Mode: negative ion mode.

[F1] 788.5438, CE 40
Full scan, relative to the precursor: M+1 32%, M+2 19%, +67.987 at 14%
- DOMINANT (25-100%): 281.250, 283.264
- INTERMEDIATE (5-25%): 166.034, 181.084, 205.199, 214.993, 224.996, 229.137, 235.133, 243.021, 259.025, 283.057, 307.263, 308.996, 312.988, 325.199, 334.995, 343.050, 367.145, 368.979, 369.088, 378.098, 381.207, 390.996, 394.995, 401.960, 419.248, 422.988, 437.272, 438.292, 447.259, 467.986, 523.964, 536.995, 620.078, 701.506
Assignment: Tentative composition C42H79NO10P-. Observed at 7.6 min.

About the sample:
MS platform: Agilent 6560 Ion Mobility
Run type: pooled QC
Method: negative mode, DDA, reversed phase lipidomics
This injection: chromatography: Reversed phase; Thermo Hypersil GOLD aQ (100 x 2.1mm,1.9um); material: Kidney
Dataset: Hypertonic stress promotes intracellular lipid accumulation via glutamine anaplerosis
Accession: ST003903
